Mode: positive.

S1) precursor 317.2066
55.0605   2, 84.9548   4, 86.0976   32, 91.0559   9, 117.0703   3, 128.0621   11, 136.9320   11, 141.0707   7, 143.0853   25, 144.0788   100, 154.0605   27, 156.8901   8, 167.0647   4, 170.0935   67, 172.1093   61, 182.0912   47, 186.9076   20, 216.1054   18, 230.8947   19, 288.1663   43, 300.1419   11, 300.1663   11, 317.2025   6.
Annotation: By mass alone: 143.0853 C11H11+, 141.0707 C11H9+, 86.0976 C5H12N+. Often a marker: 86.0976 (leucine or isoleucine immonium); isomers are possible. Tentative formulas, best first: C15H29N2O5+ (56% of fragment height). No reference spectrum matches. RT = 15.6 min

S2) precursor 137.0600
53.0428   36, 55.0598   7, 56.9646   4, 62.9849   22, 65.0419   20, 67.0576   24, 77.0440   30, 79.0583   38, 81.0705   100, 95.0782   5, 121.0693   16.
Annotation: The ion is C8H9O2+. Some main peaks are unassigned, so the spectrum may be mixed. RT = 15.3 min

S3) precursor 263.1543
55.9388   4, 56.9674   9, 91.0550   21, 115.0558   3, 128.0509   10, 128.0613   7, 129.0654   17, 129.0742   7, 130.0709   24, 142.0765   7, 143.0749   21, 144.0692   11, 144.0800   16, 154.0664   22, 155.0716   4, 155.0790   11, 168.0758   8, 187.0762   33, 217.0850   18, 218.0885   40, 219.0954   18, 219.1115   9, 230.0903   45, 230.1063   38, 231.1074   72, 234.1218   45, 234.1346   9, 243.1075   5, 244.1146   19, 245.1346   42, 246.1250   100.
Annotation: Best ion formula, uncertain: C18H19N2+. Some main peaks are unassigned, so the spectrum may be mixed. RT = 15.5 min

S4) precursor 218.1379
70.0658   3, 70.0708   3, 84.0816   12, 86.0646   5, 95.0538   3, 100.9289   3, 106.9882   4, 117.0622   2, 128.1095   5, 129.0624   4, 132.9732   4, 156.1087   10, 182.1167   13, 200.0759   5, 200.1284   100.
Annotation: Best ion formula, uncertain: C10H20NO4+. This spectrum alone may not be enough to confirm it. RT = 15.3 min.
Assigned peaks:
- 84.0816 C5H10N+
- 182.1167 C10H16NO2+ loss of 2 H2O
- 200.1284 C10H18NO3+ loss of H2O

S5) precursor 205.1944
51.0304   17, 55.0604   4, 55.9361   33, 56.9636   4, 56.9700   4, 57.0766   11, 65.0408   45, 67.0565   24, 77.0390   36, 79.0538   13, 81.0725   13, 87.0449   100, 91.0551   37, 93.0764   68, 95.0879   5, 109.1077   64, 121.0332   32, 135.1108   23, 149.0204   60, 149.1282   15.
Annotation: Best ion formula, uncertain: C15H25+. Some main peaks are unassigned, so the spectrum may be mixed. RT = 15.2 min

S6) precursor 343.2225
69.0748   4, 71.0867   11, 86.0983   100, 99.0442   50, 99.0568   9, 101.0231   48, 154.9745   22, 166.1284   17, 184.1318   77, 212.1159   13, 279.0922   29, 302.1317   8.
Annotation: Best ion formula, uncertain: C17H31N2O5+. Another ion of the same compound would help confirm this. RT = 15.6 min

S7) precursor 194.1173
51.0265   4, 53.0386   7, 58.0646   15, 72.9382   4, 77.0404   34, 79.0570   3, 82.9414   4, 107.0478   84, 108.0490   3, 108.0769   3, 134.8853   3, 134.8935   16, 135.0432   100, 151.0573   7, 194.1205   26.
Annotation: Best ion formula, uncertain: C11H16NO2+. Another ion of the same compound would help confirm this. RT = 15.3 min

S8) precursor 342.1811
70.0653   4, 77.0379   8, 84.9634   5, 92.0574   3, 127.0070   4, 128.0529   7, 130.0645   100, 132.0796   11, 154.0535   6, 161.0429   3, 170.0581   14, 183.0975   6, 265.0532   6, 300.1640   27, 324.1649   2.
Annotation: Likely formula C19H23N3O3 ([M+H]+, ion C19H24N3O3+). RT = 15.4 min.
Assigned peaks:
- 77.0379 C6H5+
- 130.0645 C9H8N+

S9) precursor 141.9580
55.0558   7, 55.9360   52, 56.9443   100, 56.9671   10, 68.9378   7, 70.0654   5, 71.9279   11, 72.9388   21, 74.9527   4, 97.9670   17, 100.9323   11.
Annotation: Reads as inorganic or metal-containing ion. RT = 15.3 min

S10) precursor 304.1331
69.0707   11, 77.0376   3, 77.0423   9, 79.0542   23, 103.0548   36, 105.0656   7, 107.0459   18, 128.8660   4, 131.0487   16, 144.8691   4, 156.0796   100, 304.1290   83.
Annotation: By mass alone: 105.0656 C3H9N2O2+, 103.0548 C8H7+, 79.0542 C6H7+, 69.0707 C5H9+. No formula scored well. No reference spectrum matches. RT = 15.6 min

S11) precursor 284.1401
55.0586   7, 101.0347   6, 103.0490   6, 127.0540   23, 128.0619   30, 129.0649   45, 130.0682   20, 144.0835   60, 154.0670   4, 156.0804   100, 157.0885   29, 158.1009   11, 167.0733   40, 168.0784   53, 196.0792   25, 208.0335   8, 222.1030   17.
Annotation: Likely formula C16H17N3O2 ([M+H]+, ion C16H18N3O2+). RT = 15.6 min.
Assigned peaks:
- 101.0347 C3H5N2O2+
- 127.0540 C10H7+
- 128.0619 C10H8+•
- 129.0649 C5H9N2O2+
- 156.0804 C11H10N+
- 157.0885 C11H11N+•
- 167.0733 C12H9N+•
- 222.1030 C14H12N3+ loss of C2H6O2
Candidates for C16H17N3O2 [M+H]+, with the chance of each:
- Dazmegrel, Cc1c(Cn2ccnc2)c2ccccc2n1CCC(=O)O: 30%
- CC1c2[nH]c3ccccc3c2CC2C(=O)N(C)CC(=O)N21: 12%
- CN1CC(=O)N2CCc3c([nH]c4ccccc34)C2(C)C1=O: 10%
- other: 48%

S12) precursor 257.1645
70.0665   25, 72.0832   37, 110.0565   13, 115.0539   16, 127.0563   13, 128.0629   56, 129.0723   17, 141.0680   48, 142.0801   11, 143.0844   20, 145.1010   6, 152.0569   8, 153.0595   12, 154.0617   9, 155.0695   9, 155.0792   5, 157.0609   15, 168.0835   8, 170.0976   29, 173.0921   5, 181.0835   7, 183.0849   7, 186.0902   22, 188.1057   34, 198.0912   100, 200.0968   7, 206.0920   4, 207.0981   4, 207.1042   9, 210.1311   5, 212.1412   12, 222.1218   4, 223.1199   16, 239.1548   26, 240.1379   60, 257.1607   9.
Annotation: Likely formula C16H20N2O ([M+H]+, ion C16H21N2O+). RT = 15.7 min

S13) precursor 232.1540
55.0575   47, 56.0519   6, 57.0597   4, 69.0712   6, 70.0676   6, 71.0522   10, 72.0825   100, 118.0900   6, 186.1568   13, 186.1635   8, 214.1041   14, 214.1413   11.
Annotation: The ion is C11H22NO4+. A better scan would help confirm this. Some main peaks are unassigned, so the spectrum may be mixed. RT = 15.4 min

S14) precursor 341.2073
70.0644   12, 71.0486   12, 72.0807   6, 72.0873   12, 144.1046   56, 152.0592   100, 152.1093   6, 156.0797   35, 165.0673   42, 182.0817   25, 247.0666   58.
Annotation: Likely formula C17H28N2O5 ([M+H]+, ion C17H29N2O5+). A better scan would help confirm this. RT = 15.5 min.
Assigned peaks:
- 70.0644 C4H8N+
- 71.0486 C4H7O+
- 72.0807 C4H10N+
- 152.0592 C7H8N2O2+•
- 165.0673 C8H9N2O2+
- 182.0817 C9H12NO3+
Candidates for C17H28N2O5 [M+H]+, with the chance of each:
- Perindoprilat, CCCC(NC(C)C(=O)N1C(C(=O)O)CC2CCCCC21)C(=O)O: 17%
- CCOC(=O)C(C)NC(C)C(=O)N1C(C(=O)O)CC2CCCCC21: 10%
- other: 73%

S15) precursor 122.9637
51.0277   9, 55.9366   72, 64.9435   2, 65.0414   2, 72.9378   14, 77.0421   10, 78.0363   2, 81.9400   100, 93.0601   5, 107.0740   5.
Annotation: Reads as inorganic or metal-containing ion. RT = 15.4 min

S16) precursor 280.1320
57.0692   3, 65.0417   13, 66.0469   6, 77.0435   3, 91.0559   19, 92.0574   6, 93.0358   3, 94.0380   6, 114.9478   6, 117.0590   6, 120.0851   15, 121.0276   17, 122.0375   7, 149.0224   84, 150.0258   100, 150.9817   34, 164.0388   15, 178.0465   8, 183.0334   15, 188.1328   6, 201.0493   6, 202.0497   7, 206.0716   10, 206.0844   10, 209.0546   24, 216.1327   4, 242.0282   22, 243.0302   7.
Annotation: Tentative formulas, best first: C10H22N3O4S+ (59% of fragment height). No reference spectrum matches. RT = 15.6 min

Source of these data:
Source given for the study: vinegar
Acquired on: Agilent 5977B,  TripleTOF5600
Material: commercial vinegar
Project: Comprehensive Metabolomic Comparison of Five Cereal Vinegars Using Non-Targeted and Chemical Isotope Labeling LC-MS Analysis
